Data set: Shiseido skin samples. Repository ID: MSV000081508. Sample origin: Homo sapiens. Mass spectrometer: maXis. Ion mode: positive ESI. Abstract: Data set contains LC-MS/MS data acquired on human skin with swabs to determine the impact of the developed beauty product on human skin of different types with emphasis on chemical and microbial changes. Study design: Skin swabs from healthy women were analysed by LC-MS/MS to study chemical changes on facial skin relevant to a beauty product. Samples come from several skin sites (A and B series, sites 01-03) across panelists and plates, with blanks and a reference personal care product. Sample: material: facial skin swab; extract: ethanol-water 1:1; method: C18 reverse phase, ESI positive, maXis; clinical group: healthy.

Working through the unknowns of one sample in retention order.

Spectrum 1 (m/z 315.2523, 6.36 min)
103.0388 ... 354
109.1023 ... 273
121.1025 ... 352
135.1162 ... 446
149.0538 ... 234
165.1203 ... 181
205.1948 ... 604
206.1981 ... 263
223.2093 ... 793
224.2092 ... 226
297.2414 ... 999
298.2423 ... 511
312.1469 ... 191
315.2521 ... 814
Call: Neutral losses: H2O to 297.2414. Likely the lipid MG 15:1 (C18H34O4, [M+H]+).

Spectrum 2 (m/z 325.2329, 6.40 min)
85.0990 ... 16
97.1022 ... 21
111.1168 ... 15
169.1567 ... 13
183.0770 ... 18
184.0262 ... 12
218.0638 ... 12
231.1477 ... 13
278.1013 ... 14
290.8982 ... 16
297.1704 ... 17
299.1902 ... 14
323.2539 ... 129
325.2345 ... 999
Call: Best ion formula, uncertain: C17H34NaO4+. Another ion of the same compound would help confirm this.

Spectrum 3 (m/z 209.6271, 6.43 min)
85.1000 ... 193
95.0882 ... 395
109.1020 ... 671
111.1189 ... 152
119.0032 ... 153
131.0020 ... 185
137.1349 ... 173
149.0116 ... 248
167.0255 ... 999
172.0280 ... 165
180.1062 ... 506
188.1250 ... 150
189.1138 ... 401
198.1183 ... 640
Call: No confident formula. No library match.

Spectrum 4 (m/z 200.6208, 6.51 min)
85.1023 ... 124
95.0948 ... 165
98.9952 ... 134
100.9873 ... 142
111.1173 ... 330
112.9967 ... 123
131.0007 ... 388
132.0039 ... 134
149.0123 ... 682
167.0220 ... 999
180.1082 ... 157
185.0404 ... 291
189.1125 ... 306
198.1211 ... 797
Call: No confident formula. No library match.

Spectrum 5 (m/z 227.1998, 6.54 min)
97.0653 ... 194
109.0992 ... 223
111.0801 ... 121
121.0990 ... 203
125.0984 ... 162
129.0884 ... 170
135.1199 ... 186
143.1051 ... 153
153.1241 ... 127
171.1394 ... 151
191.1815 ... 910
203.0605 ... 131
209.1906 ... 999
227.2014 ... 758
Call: Neutral losses: H2O to 209.1906. [M+H]+ of C14H26O2; a weak lead is delta-Tetradecalactone, CCCCCCCCCC1CCCC(=O)O1 or something close to it. A better scan would help confirm this.
Ranked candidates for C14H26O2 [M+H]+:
delta-Tetradecalactone, CCCCCCCCCC1CCCC(=O)O1: 33%
gamma-Tetradecalactone, CCCCCCCCCCC1CCC(=O)O1: 7%
8-heptyloxocan-2-one, CCCCCCCC1CCCCCC(=O)O1: 3%
other: 57%

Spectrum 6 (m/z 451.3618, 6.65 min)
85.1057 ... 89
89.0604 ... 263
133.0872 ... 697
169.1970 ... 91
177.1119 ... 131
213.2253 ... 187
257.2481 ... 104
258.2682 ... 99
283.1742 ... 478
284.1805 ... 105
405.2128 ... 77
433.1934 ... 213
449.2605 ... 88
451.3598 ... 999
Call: Fragments: 283.1742 C12H27O7+, 257.2481 C16H33O2+, 169.1970 C12H25+. Likely formula C24H50O7 ([M+H]+, ion C24H51O7+).
Ranked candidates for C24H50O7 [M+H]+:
Hexaethylene glycol monododecyl ether, CCCCCCCCCCCCOCCOCCOCCOCCOCCOCCO: 38%
CCCCCCCCOCCOCCOCCOCCOCCOCCCCCCO: 6%
CCCCCCOCCOCCOCCOCCOCCOCCOCCCCCC: 5%
CCCCCCCOCCOCCOCCOCCOCCOCCOCCCCC: 4%
other: 47%

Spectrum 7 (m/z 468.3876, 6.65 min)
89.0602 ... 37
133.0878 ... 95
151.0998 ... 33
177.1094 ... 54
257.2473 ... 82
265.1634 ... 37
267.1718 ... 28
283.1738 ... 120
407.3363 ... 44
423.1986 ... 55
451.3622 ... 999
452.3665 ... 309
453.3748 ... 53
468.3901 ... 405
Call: Neutral losses: NH3 to 451.3622. [M+NH4]+ of C24H50O7; a weak lead is Hexaethylene glycol monododecyl ether, CCCCCCCCCCCCOCCOCCOCCOCCOCCOCCO or something close to it. Likely class: Organooxygen compounds.
Ranked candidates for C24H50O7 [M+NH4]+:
Hexaethylene glycol monododecyl ether, CCCCCCCCCCCCOCCOCCOCCOCCOCCOCCO: 67%
other: 33%

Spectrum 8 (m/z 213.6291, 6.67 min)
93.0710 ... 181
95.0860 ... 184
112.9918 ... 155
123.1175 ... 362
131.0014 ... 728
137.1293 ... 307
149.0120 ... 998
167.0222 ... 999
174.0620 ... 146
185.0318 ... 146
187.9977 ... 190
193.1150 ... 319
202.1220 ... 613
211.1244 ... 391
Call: No confident formula. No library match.

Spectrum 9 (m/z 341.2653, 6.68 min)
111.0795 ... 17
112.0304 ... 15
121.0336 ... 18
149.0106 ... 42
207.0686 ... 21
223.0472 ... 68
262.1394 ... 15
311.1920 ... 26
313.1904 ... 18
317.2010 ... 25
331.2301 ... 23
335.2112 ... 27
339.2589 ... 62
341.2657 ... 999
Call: Composition C18H38NaO4+; not identified further. Another ion of the same compound would help confirm this.

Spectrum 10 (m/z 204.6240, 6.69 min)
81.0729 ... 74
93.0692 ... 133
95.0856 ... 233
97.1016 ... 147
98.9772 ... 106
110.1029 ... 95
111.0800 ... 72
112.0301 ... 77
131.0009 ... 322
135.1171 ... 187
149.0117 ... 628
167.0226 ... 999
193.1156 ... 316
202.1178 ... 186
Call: No confident formula. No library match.

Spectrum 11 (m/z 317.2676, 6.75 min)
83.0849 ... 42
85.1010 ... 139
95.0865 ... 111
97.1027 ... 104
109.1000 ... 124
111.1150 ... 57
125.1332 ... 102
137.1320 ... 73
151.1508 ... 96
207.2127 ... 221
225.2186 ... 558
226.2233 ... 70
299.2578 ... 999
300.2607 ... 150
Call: Neutral losses: H2O to 299.2578. Fragments: 299.2578 C18H35O3+, 207.2127 C15H27+, 109.1000 C8H13+, 97.1027 C7H13+, 95.0865 C7H11+, 85.1010 C6H13+. Likely the lipid MG 15:0 (C18H36O4, [M+H]+).

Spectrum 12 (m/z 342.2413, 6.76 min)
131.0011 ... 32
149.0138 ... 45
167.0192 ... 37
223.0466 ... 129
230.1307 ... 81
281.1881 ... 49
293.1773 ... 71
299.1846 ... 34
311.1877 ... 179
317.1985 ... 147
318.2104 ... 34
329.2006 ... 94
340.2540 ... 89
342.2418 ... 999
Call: No confident formula. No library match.

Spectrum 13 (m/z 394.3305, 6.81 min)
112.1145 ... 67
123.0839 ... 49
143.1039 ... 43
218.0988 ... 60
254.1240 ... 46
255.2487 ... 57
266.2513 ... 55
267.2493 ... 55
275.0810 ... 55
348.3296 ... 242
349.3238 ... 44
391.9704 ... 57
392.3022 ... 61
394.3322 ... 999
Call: Peaks explained: 348.3296 C23H42NO+, 266.2513 C17H32NO+. Best ion formula, uncertain: C24H44NO3+.

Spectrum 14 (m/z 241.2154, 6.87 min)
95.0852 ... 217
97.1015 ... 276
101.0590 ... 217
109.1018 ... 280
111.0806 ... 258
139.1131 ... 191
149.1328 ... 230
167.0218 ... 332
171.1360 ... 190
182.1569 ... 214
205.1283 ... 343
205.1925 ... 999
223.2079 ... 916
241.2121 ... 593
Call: Neutral losses: 2 H2O to 205.1925. Small ions: 109.1018 C8H13+, 97.1015 C7H13+. No confident formula. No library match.

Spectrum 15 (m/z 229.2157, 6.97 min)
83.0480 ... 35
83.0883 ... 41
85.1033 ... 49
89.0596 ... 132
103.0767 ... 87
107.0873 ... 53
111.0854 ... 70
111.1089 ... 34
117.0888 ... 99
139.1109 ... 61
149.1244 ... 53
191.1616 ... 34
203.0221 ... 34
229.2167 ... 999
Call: Likely formula C14H28O2 ([M+H]+, ion C14H29O2+).

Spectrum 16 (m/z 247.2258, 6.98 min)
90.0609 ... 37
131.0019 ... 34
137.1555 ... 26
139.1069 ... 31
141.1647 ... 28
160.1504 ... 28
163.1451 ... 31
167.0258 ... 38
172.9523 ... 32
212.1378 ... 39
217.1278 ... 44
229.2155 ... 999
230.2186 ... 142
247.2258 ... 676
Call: Neutral losses: H2O to 229.2155. Best ion formula, uncertain: C14H31O3+. A better scan would help confirm this.

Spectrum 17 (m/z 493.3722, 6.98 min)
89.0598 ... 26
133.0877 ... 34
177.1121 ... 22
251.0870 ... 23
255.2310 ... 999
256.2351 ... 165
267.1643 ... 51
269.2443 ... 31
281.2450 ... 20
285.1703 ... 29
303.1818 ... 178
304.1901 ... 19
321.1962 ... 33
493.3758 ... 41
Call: [M+H]+ of C26H52O8; a weak lead is CCCCCCCCCCCCCC(=O)OCCOCCOCCOCCOCCOCCO or something close to it. Likely class: Fatty Acyls.
Ranked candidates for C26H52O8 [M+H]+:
CCCCCCCCCCCCCC(=O)OCCOCCOCCOCCOCCOCCO: 64%
other: 36%

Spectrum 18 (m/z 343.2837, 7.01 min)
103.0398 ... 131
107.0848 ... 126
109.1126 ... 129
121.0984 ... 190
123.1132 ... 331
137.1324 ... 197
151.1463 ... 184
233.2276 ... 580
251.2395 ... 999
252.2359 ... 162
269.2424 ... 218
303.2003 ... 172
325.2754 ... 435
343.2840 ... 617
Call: Neutral losses: H2O to 325.2754. A weak lead: MG 17:1, C20H38O4, [M+H]+.

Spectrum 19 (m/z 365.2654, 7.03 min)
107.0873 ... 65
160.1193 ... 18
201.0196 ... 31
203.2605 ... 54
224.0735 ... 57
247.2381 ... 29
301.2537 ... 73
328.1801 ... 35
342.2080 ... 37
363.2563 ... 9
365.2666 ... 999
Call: Best ion formula, uncertain: C20H38NaO4+. Another ion of the same compound would help confirm this.

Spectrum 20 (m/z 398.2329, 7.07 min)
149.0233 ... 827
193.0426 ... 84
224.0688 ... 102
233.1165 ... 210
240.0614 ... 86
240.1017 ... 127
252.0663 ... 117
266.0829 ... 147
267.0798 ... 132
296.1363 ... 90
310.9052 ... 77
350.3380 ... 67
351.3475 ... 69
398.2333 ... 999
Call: Likely Diethylamino hydroxybenzoyl hexyl benzoate, CCCCCCOC(=O)c1ccccc1C(=O)c1ccc(N(CC)CC)cc1O or a close isomer (C24H31NO4, [M+H]+). Likely class: Benzene and substituted derivatives.
Ranked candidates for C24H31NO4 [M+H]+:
Diethylamino hydroxybenzoyl hexyl benzoate, CCCCCCOC(=O)c1ccccc1C(=O)c1ccc(N(CC)CC)cc1O: 35%
2-[4-[ethyl(octyl)amino]-2-hydroxybenzoyl]benzoic acid, CCCCCCCCN(CC)c1ccc(C(=O)c2ccccc2C(=O)O)c(O)c1: 7%
2-[4-(dipentylamino)-2-hydroxybenzoyl]benzoic acid, CCCCCN(CCCCC)c1ccc(C(=O)c2ccccc2C(=O)O)c(O)c1: 6%
other: 52%

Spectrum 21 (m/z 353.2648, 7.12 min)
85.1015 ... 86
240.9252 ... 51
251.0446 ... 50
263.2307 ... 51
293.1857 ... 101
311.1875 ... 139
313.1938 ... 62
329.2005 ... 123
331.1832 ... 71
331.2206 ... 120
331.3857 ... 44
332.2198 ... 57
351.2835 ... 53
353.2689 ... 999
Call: Best ion formula, uncertain: C19H38NaO4+. Another ion of the same compound would help confirm this.

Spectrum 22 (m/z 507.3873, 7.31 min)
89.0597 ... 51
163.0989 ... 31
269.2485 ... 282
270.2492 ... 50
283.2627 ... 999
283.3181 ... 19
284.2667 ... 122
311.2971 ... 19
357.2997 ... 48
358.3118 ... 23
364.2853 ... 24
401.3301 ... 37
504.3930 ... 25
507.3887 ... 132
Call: Best ion formula, uncertain: C27H55O8+.
Ranked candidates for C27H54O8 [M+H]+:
CCCCCCCCCCCCCCCC(=O)OCCOCC(O)COCCOCCOCCO (in silico): 14%
other: 86%

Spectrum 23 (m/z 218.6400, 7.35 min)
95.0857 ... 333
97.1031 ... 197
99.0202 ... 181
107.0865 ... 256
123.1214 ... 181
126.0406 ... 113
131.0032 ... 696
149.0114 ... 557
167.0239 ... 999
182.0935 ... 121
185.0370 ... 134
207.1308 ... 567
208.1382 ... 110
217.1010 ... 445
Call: No confident formula. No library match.

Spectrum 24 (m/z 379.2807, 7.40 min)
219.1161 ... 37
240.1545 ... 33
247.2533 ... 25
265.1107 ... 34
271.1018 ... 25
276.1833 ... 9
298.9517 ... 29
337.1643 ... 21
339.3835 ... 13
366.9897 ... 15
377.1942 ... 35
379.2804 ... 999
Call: Composition C21H40NaO4+; not identified further. Another ion of the same compound would help confirm this.

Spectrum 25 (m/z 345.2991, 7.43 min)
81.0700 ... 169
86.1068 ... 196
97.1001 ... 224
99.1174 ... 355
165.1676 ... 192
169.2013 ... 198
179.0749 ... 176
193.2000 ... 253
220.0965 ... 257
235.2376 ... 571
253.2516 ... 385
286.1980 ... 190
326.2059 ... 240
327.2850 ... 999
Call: Best ion formula, uncertain: C20H41O4+. Much of the strong signal is not assigned to this ion.

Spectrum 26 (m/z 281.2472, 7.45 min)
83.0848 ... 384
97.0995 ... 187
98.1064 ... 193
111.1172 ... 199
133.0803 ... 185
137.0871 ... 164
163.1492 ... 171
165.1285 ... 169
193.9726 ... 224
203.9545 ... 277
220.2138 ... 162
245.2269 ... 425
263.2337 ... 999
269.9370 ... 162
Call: Neutral losses: 2 H2O to 245.2269. Composition C18H33O2+; not identified further.

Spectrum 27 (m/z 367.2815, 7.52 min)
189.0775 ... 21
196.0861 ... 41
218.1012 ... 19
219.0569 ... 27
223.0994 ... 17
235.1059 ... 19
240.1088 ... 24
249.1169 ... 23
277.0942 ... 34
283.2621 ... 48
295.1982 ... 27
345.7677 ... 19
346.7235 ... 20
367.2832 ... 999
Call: Best ion formula, uncertain: C20H40NaO4+. Another ion of the same compound would help confirm this.

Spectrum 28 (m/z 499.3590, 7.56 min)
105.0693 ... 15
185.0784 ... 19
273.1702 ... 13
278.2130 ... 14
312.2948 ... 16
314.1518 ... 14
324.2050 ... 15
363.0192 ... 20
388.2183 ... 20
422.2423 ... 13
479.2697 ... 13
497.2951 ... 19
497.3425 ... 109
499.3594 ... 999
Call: Best ion formula, uncertain: C26H52NaO7+. Another ion of the same compound would help confirm this.

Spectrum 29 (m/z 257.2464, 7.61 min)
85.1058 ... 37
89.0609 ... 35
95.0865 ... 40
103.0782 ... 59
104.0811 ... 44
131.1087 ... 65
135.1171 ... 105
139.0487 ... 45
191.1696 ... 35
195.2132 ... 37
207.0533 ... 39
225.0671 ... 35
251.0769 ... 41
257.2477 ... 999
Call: Best ion formula, uncertain: C16H33O2+.
